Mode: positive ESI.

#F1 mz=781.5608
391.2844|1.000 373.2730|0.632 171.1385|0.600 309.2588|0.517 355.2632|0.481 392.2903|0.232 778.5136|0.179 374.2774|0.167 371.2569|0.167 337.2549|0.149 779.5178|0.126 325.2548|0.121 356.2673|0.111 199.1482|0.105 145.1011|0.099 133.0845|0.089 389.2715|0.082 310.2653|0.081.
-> The ion is C48H77O8+. Elutes at 240 s.

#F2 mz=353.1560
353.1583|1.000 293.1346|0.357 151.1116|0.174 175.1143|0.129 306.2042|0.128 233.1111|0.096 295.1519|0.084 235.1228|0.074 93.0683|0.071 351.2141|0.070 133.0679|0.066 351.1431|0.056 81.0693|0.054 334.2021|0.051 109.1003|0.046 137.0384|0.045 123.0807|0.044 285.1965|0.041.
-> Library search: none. No confident formula. Neutral losses: C2H4O2 to 293.1346. Low-mass fragments fit 151.1116 C10H15O+, 109.1003 C8H13+, 81.0693 C6H9+. Elutes at 201 s.

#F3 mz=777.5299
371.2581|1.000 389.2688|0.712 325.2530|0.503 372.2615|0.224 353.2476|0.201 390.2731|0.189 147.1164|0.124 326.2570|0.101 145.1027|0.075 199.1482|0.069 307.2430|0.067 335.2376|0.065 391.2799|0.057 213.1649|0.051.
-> The ion is C48H73O8+. Elutes at 243 s.

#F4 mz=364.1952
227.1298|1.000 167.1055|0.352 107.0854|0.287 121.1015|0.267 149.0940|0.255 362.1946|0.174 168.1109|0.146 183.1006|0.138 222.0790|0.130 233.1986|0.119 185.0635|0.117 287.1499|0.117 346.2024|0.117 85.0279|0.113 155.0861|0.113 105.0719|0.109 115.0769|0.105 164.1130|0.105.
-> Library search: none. No confident formula. Low-mass fragments fit 107.0854 C8H11+, 85.0279 C4H5O2+. Elutes at 190 s.

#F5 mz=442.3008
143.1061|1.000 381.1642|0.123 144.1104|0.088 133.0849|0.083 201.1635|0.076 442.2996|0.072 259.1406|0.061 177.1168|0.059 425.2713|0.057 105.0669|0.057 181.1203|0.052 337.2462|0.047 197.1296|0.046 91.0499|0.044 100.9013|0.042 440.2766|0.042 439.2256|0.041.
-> Ion formula probably C20H44NO9+. This ion alone may not settle the call. (p = 0.55). Elutes at 198 s.
Fragment ions: 133.0849 C6H13O3+ | 143.1061 C8H15O2+ | 201.1635 C15H21+ | 442.2996 precursor

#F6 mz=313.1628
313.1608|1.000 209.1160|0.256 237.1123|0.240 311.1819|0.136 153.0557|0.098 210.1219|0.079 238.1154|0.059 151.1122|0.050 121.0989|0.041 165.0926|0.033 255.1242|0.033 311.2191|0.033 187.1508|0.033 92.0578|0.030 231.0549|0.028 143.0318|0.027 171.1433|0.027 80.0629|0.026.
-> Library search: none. No confident formula. Elutes at 225 s.

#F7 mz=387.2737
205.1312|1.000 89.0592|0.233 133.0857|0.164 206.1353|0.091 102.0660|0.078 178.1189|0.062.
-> The ion is C20H36N4NaO2+. This scan alone may not settle the call. (p = 0.93). Elutes at 174 s.
Fragment ions: 102.0660 C3H8N3O+ | 178.1189 C9H17NNaO+ | 205.1312 C10H18N2NaO+ (C10H18N2O lost)

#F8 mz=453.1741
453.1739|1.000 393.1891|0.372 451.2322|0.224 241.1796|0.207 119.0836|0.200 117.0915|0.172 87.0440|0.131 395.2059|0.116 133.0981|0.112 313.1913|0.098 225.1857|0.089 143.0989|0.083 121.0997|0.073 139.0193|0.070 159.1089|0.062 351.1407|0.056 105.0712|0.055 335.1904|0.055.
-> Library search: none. No confident formula. Low-mass fragments fit 87.0440 C4H7O2+. Elutes at 216 s.

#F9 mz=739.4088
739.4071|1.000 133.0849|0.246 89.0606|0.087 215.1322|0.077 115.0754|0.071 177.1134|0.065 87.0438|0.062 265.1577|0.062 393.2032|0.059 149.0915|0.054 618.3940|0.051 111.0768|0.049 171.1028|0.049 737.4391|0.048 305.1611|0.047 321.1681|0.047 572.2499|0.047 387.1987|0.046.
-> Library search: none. No confident formula. Low-mass fragments fit 149.0915 C5H13N2O3+, 133.0849 C6H13O3+, 115.0754 C6H11O2+, 87.0438 C4H7O2+. Commonly read as 133.0849 (polyethylene glycol unit), though other structures fit. Elutes at 189 s.

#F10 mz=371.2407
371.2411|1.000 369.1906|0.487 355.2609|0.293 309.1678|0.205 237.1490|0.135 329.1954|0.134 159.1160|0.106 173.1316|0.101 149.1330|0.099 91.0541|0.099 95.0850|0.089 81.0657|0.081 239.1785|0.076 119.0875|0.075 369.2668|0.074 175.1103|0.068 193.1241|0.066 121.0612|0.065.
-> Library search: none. No confident formula. Low-mass fragments fit 173.1316 C13H17+, 159.1160 C12H15+, 95.0850 C7H11+, 91.0541 C7H7+. Commonly read as 91.0541 (benzyl or tropylium), though other structures fit. Elutes at 215 s.

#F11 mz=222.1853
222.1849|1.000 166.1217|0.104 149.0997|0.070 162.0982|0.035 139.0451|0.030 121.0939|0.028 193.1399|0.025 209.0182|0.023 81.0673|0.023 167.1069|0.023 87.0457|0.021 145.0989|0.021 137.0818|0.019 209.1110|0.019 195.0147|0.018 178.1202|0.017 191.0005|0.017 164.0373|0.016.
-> Ion C14H24NO+, likely [M+H]+ of C14H23NO; structure open. Elutes at 180 s.

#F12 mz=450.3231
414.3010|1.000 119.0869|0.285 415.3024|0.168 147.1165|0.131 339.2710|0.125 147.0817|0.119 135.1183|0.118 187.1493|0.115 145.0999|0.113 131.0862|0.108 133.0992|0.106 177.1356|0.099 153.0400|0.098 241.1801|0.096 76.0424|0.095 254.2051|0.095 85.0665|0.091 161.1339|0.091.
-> The ion is C26H44NO5+. Elutes at 222 s.

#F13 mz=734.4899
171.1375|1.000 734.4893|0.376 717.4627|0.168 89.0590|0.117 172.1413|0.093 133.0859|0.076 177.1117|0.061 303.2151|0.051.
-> Likely CCCCCCCC(=O)OCCOCCOCCOCCOCCOCCOCCOCCOCCOCCOCCOCCOCCO (C34H68O15, [M+NH4]+). Likely class: Fatty Acyls. (p = 0.74). Elutes at 238 s.
Fragment ions: 89.0590 C4H9O2+ (*CCOCCO) | 133.0859 C6H13O3+ (*CCOCCOCCO) | 171.1375 C10H19O2+ (*CCOC(=O)CCCCCCC) | 177.1117 C8H17O4+ (*CCOCCOCCOCCO) | 303.2151 C16H31O5+ (*CCOCCOCCOCCOC(=O)CCCCCCC) | 717.4627 C34H69O15+ (NH3 lost) | 734.4893 precursor
Possible structures for C34H68O15 [M+NH4]+ (probability): 74% CCCCCCCC(=O)OCCOCCOCCOCCOCCOCCOCCOCCOCCOCCOCCOCCOCCO | 4% CCCCC(CC)C(=O)OCCOCCOCCOCCOCCOCCOCCOCCOCCOCCOCCOCCOCCO | 22% something else

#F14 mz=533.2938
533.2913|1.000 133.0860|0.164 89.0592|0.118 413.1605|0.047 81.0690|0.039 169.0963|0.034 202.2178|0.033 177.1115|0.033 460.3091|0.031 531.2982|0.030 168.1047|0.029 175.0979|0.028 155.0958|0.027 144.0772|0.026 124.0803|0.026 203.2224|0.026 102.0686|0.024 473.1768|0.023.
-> Ion formula probably C24H46NaO11+. This spectrum alone may not be enough to confirm it. Elutes at 190 s.

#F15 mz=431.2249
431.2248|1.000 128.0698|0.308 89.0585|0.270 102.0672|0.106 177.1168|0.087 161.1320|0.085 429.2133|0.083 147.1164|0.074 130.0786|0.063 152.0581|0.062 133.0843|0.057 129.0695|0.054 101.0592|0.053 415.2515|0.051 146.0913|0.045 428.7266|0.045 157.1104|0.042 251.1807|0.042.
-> The ion is C19H36NaO9+. This ion alone may not settle the call. Elutes at 180 s.

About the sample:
Species: Homo sapiens
MS platform: maXis
Study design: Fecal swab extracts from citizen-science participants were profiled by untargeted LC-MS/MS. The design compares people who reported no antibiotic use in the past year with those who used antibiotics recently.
Material: feces (swab extract)
Method: RP C18 LC-MS/MS positive, maXis qTOF
Extract: 90% ethanol
Title: AMG 500 antibiotics 09222016
Tags: Fecal, American Gut, antibiotic
